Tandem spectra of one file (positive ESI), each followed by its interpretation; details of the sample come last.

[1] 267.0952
1) 75.0444(6%) C3H7O2+
2) 80.9481(7%)
3) 82.9451(6%)
4) 84.0446(6%) C4H6NO+
5) 85.0287(7%) C4H5O2+
6) 87.0442(8%) C4H7O2+
7) 97.0286(8%) C5H5O2+
8) 98.0602(6%) C5H8NO+
9) 110.0714(10%)
10) 126.0550(26%) C6H8NO2+
11) 127.0390(6%) C6H7O3+
12) 138.0551(52%) C7H8NO2+
13) 144.0657(32%) C6H10NO3+
14) 165.0011(6%)
15) 168.0656(23%) C8H10NO3+ loss of C2H6NNaO2
16) 186.0764(50%) C8H12NO4+ loss of C2H4NNaO
17) 190.0862(5%)
18) 193.0212(13%) C6H6N2NaO4+ loss of C4H10O
19) 204.0869(100%) C8H14NO5+ loss of C2H2NNa
20) 222.0972(17%)
21) 230.9894(5%)
22) 231.1051(5%)
23) 235.0999(5%)
24) 242.0972(7%)
25) 249.0002(5%)
26) 249.0850(72%) C10H14N2NaO4+ loss of H2O
27) 249.1149(9%)
28) 267.0953(23%) C10H16N2NaO5+ (precursor)
Call: Likely Palythine, COC1=C(NCC(=O)O)CC(O)(CO)CC1=N (C10H16N2O5, [M+Na]+). Class: Carboxylic acids and derivatives. Another ion of the same compound would help confirm this. Estimated probability 0.74. RT 0.8 min.

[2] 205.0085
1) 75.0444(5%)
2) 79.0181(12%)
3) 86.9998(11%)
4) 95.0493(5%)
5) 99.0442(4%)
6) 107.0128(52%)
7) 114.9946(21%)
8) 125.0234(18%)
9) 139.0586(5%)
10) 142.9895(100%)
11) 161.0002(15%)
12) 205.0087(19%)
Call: Likely calcium adduct ion: CaC5H11NO3S+. Estimated probability 0.60. RT 1.1 min.

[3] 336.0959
1) 75.0444(43%) C3H7O2+
2) 81.0337(7%) C5H5O+
3) 85.0286(7%) C4H5O2+
4) 93.0547(100%) C3H9O3+
5) 97.0285(4%) C5H5O2+
6) 99.0441(6%) C5H7O2+
7) 109.0285(18%) C6H5O2+
8) 110.0364(5%)
9) 110.0812(5%)
10) 127.0390(23%) C6H7O3+
11) 191.0009(46%) C6H7O5S+
12) 209.0116(17%) C6H9O6S+
13) 265.0378(12%) C9H13O7S+ loss of H9NO3
14) 319.0695(4%) C9H19O10S+ loss of NH3
Call: [M+NH4]+ of C9H18O10S; a weak lead is O=S(=O)(O)CC1OC(OCC(O)CO)C(O)C(O)C1O or something close to it. Class: Glycerolipids. Estimated probability 0.68. RT 0.8 min.
Ranked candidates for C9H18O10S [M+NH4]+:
- O=S(=O)(O)CC1OC(OCC(O)CO)C(O)C(O)C1O, p=68%
- O=S(=O)(O)CC1OC(OC(CO)CO)C(O)C(O)C1O, p=9%
- not listed, p=23%

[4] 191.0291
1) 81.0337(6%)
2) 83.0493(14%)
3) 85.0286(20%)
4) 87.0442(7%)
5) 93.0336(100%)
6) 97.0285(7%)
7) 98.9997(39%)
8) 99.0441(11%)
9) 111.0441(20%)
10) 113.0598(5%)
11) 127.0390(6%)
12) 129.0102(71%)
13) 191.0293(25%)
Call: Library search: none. Tentative formulas, best first: C7H12O2PS+ (91% of fragment height). RT 1.0 min.

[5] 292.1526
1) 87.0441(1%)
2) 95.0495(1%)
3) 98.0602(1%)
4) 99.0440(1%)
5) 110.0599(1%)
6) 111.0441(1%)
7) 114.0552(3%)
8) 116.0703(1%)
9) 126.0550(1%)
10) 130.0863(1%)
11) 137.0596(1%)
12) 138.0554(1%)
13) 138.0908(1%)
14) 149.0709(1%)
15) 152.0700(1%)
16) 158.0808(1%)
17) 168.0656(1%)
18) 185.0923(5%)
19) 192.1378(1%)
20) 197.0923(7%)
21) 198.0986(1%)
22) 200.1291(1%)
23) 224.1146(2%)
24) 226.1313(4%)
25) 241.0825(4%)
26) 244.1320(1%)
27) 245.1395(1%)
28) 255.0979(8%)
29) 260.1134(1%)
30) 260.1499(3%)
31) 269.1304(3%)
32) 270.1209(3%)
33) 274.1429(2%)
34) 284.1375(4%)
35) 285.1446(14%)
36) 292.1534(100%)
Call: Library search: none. No formula scored well. Neutral losses: H2O to 274.1429. Low-mass fragments fit 168.0656 C8H10NO3+, 138.0554 C7H8NO2+, 130.0863 C6H12NO2+, 126.0550 C6H8NO2+, 116.0703 C5H10NO2+, 114.0552 C5H8NO2+, 111.0441 C6H7O2+, 110.0599 C6H8NO+, 99.0440 C5H7O2+, 98.0602 C5H8NO+, 95.0495 C6H7O+, 87.0441 C4H7O2+. RT 1.1 min.

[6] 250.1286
1) 84.0446(10%) C4H6NO+
2) 96.0445(11%) C5H6NO+
3) 97.0285(16%) C5H5O2+
4) 98.0601(7%) C5H8NO+
5) 104.0706(10%) C4H10NO2+
6) 115.0391(5%) C5H7O3+
7) 126.0550(33%) C6H8NO2+
8) 138.0550(100%) C7H8NO2+
9) 158.0815(7%) C7H12NO3+ loss of C3H8O3
10) 168.0657(27%) C8H10NO3+ loss of C2H10O3
11) 200.0919(8%) C9H14NO4+ loss of CH6O2
12) 218.1026(13%) C9H16NO5+ loss of CH4O
Call: [M+H]+ of C10H19NO6; a weak lead is COC1OC(CO)C(OC)C(O)C1NC(C)=O or something close to it. Class: Organooxygen compounds. Estimated probability 0.50. RT 1.0 min.

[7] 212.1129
1) 85.0285(100%) C4H5O2+
2) 87.0442(12%) C4H7O2+
3) 91.0390(44%) C3H7O3+
4) 97.0285(35%) C5H5O2+
5) 99.0441(10%) C5H7O2+
6) 109.0284(5%) C6H5O2+
7) 127.0390(50%) C6H7O3+ loss of CH11NO3
8) 145.0496(70%) C6H9O4+ loss of CH9NO2
9) 159.0653(8%) C7H11O4+ loss of 2 H2O + NH3
10) 163.0602(54%) C6H11O5+ loss of CH7NO
11) 177.0758(5%) C7H13O5+ loss of H2O + NH3
Call: [M+NH4]+ of C7H14O6; a weak lead is Methyl beta-galactoside, COC1OC(CO)C(O)C(O)C1O or something close to it. Class: Organooxygen compounds. Estimated probability 0.51. RT 0.8 min.
Ranked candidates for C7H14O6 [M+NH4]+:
- Methyl beta-galactoside, COC1OC(CO)C(O)C(O)C1O, p=51%
- 1-(5-hydroxy-4-methoxy-1,3-dioxan-2-yl)ethane-1,2-diol, COC1OC(C(O)CO)OCC1O, p=11%
- not listed, p=38%

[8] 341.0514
1) 85.0286(4%) C4H5O2+
2) 115.0366(100%) C3H8NaO3+
3) 149.0212(11%)
4) 212.9828(5%)
5) 230.9935(22%)
6) 249.0039(17%) C6H10NaO7S+ loss of C3H8O3
7) 341.0516(35%) C9H18NaO10S+ (precursor)
Call: Likely O=S(=O)(O)CC1OC(OCC(O)CO)C(O)C(O)C1O or a close isomer (C9H18O10S, [M+Na]+). Class: Glycerolipids. Estimated probability 0.70. RT 0.9 min.
Ranked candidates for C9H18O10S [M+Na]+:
- O=S(=O)(O)CC1OC(OCC(O)CO)C(O)C(O)C1O, p=70%
- O=S(=O)(O)CC1OC(OC(CO)CO)C(O)C(O)C1O, p=13%
- not listed, p=17%

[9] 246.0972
1) 94.0652(2%) C6H8N+
2) 98.0601(1%) C5H8NO+
3) 100.0757(1%) C5H10NO+
4) 111.0441(1%) C6H7O2+
5) 116.0707(1%) C5H10NO2+
6) 122.0600(4%) C7H8NO+
7) 124.0757(3%) C7H10NO+
8) 125.0598(2%) C7H9O2+
9) 126.0549(2%) C6H8NO2+
10) 136.0758(5%) C8H10NO+
11) 138.0550(2%) C7H8NO2+
12) 140.0706(3%) C7H10NO2+
13) 146.0812(5%) C6H12NO3+
14) 150.0549(2%) C8H8NO2+ loss of C2H8O4
15) 152.0707(15%) C8H10NO2+ loss of C2H6O4
16) 154.0502(1%) C7H8NO3+ loss of C3H8O3
17) 154.0863(7%) C8H12NO2+ loss of C2H4O4
18) 164.0706(3%) C9H10NO2+ loss of CH6O4
19) 168.0655(4%) C8H10NO3+ loss of C2H6O3
20) 169.0735(2%)
21) 170.0813(1%) C8H12NO3+ loss of C2H4O3
22) 172.0606(4%) C7H10NO4+ loss of C3H6O2
23) 180.0655(2%) C9H10NO3+ loss of CH6O3
24) 182.0813(7%) C9H12NO3+ loss of CH2O2 + H2O
25) 186.0760(1%) C8H12NO4+ loss of C2H4O2
26) 196.0605(2%) C9H10NO4+ loss of CH6O2
27) 198.0762(4%) C9H12NO4+ loss of CH4O2
28) 200.0918(27%) C9H14NO4+ loss of CH2O2
29) 210.0761(10%) C10H12NO4+ loss of 2 H2O
30) 228.0867(3%) C10H14NO5+ loss of H2O
31) 231.0739(2%)
32) 246.0972(100%) C10H16NO6+ (precursor)
Call: Tentatively Mycosporine glycine, COC1=C(NCC(=O)O)CC(O)(CO)CC1=O (C10H15NO6, [M+H]+). Class: Carboxylic acids and derivatives. Estimated probability 0.53. RT 1.0 min.
Ranked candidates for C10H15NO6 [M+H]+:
- Mycosporine glycine, COC1=C(NCC(=O)O)CC(O)(CO)CC1=O, p=53%
- not listed, p=47%

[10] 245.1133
1) 137.0709(2%) C7H9N2O+
2) 150.0788(1%)
3) 151.0867(1%) C8H11N2O+ loss of C2H6O4
4) 184.0843(1%)
5) 186.0998(22%)
6) 197.0921(1%) C9H13N2O3+ loss of CH4O2
7) 199.1075(2%) C9H15N2O3+ loss of CH2O2
8) 209.0920(5%) C10H13N2O3+ loss of 2 H2O
9) 227.1026(1%) C10H15N2O4+ loss of H2O
10) 230.0898(15%) C9H14N2O5+•
11) 245.1132(100%) C10H17N2O5+ (precursor)
Call: Likely Palythine, COC1=C(NCC(=O)O)CC(O)(CO)CC1=N (C10H16N2O5, [M+H]+). Class: Carboxylic acids and derivatives. Estimated probability 0.79. RT 0.8 min.
Ranked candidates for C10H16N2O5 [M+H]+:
- Palythine, COC1=C(NCC(=O)O)CC(O)(CO)CC1=N, p=79%
- not listed, p=21%

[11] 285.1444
1) 138.0548(1%) C7H8NO2+
2) 138.0911(1%) C8H12NO+
3) 193.0974(1%) C10H13N2O2+ loss of C3H8O3
4) 195.1126(1%) C10H15N2O2+ loss of C3H6O3
5) 197.0920(12%) C9H13N2O3+ loss of C4H8O2
6) 224.1157(5%) C11H16N2O3+•
7) 225.1234(6%) C11H17N2O3+ loss of C2H4O2
8) 226.1312(4%) C11H18N2O3+•
9) 239.1030(9%) C11H15N2O4+ loss of C2H6O
10) 239.1395(7%) C12H19N2O3+ loss of CH2O2
11) 249.1230(1%) C13H17N2O3+ loss of 2 H2O
12) 252.1106(11%) C12H16N2O4+•
13) 253.1182(2%) C12H17N2O4+ loss of CH4O
14) 267.1342(1%) C13H19N2O4+ loss of H2O
15) 270.1212(16%) C12H18N2O5+•
16) 285.1446(100%) C13H21N2O5+ (precursor)
Call: Likely Palythene, CC=CNC1=C(OC)C(=NCC(=O)O)CC(O)(CO)C1 (C13H20N2O5, [M+H]+). Class: Carboxylic acids and derivatives. Estimated probability 0.76. RT 1.0 min.
Ranked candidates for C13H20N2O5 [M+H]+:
- Palythene, CC=CNC1=C(OC)C(=NCC(=O)O)CC(O)(CO)C1, p=76%
- not listed, p=24%

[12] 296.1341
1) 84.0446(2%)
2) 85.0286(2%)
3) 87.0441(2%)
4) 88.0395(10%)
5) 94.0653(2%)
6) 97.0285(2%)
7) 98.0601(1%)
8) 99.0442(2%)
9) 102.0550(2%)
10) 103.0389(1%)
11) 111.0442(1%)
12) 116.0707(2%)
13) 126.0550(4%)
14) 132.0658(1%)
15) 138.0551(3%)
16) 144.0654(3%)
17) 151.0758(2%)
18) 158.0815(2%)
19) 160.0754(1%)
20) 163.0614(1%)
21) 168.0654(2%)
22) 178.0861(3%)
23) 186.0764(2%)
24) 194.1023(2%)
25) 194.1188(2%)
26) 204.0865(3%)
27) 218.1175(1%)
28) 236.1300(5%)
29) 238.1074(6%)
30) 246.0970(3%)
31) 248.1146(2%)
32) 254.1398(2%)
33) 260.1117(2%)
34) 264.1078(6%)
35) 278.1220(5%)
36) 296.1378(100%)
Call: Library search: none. No formula scored well. Neutral losses: CH4O to 264.1078, C6H12O6 to 116.0707. Low-mass fragments fit 158.0815 C7H12NO3+, 144.0654 C6H10NO3+, 132.0658 C5H10NO3+, 116.0707 C5H10NO2+, 103.0389 C4H7O3+, 102.0550 C4H8NO2+, 99.0442 C5H7O2+, 98.0601 C5H8NO+, 94.0653 C6H8N+, 88.0395 C3H6NO2+, 87.0441 C4H7O2+, 85.0286 C4H5O2+, 84.0446 C4H6NO+. Possible markers: 84.0446 (glutamate or glutamine fragment). RT 0.8 min.

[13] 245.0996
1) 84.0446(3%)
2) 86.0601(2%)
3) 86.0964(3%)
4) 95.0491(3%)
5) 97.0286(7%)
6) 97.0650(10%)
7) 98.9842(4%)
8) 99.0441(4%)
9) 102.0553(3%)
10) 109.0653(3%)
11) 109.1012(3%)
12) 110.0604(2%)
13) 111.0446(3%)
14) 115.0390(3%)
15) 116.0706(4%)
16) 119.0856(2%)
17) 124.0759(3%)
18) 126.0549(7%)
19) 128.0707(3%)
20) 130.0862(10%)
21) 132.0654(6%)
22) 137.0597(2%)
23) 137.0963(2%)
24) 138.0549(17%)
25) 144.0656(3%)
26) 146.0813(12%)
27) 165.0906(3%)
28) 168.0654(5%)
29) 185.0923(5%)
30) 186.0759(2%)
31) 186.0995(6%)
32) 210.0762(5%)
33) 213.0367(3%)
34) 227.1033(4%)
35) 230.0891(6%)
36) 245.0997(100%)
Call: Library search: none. No formula scored well. Low-mass fragments fit 168.0654 C8H10NO3+, 138.0549 C7H8NO2+, 128.0707 C6H10NO2+, 126.0549 C6H8NO2+, 124.0759 C7H10NO+, 119.0856 C9H11+, 116.0706 C5H10NO2+, 110.0604 C6H8NO+, 109.0653 C7H9O+, 102.0553 C4H8NO2+, 95.0491 C6H7O+, 86.0964 C5H12N+, 86.0601 C4H8NO+, 84.0446 C4H6NO+. Possible markers: 86.0964 (leucine or isoleucine immonium), 84.0446 (glutamate or glutamine fragment). RT 1.1 min.

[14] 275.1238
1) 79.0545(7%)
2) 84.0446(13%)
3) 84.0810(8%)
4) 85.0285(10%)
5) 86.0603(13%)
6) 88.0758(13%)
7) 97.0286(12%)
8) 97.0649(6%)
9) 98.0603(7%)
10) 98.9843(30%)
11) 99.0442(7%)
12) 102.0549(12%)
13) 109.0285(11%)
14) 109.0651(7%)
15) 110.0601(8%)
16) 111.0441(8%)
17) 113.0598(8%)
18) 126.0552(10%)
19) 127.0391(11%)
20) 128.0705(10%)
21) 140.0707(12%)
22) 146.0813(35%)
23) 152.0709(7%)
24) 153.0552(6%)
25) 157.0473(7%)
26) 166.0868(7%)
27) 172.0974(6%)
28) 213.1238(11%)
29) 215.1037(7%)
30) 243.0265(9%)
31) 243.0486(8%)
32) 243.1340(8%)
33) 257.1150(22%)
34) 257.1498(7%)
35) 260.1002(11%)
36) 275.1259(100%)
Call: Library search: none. No formula scored well. Neutral losses: C2H4O2 to 215.1037, C5H7NO3 to 146.0813. Low-mass fragments fit 172.0974 C8H14NO3+, 166.0868 C9H12NO2+, 153.0552 C8H9O3+, 152.0709 C8H10NO2+, 146.0813 C6H12NO3+, 140.0707 C7H10NO2+, 128.0705 C6H10NO2+, 127.0391 C6H7O3+, 126.0552 C6H8NO2+, 113.0598 C6H9O2+, 111.0441 C6H7O2+, 110.0601 C6H8NO+, 109.0651 C7H9O+, 109.0285 C6H5O2+, 102.0549 C4H8NO2+, 99.0442 C5H7O2+, 98.0603 C5H8NO+, 97.0649 C6H9O+, 97.0286 C5H5O2+, 88.0758 C4H10NO+, 86.0603 C4H8NO+, 85.0285 C4H5O2+, 84.0810 C5H10N+, 84.0446 C4H6NO+, 79.0545 C6H7+. Possible markers: 84.0810 (lysine or pipecolate immonium), 84.0446 (glutamate or glutamine fragment). RT 1.0 min.

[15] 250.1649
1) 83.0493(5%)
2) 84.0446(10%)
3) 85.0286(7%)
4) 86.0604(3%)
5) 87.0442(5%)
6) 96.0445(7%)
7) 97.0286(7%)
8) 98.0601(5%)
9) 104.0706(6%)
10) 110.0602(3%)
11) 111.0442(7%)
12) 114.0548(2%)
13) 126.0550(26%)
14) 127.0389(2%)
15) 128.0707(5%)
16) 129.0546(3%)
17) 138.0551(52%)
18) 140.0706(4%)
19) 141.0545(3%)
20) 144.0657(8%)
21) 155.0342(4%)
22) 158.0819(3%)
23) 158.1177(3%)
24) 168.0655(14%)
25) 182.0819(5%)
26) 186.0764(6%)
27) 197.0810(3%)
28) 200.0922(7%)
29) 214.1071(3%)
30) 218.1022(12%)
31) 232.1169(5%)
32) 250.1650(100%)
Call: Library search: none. No formula scored well. Low-mass fragments fit 158.1177 C8H16NO2+, 104.0706 C4H10NO2+, 87.0442 C4H7O2+, 86.0604 C4H8NO+. RT 0.9 min.

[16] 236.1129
1) 84.0445(16%) C4H6NO+
2) 96.0444(7%) C5H6NO+
3) 97.0285(5%) C5H5O2+
4) 98.0601(8%) C5H8NO+
5) 126.0550(50%) C6H8NO2+
6) 138.0549(100%) C7H8NO2+ loss of C2H10O4
7) 144.0655(32%) C6H10NO3+ loss of C3H8O3
8) 168.0655(22%) C8H10NO3+ loss of CH8O3
9) 186.0761(22%) C8H12NO4+ loss of CH6O2
10) 204.0867(20%) C8H14NO5+ loss of CH4O
Call: Likely Methyl 2-acetamido-2-deoxy-glucopyranoside, COC1OC(CO)C(O)C(O)C1NC(C)=O or a close isomer (C9H17NO6, [M+H]+). Class: Organooxygen compounds. Estimated probability 0.78. RT 0.8 min.

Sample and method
Source given for the study: environmental samples
Method: laboratory 1
Extract: PPL solid-phase extraction
Material: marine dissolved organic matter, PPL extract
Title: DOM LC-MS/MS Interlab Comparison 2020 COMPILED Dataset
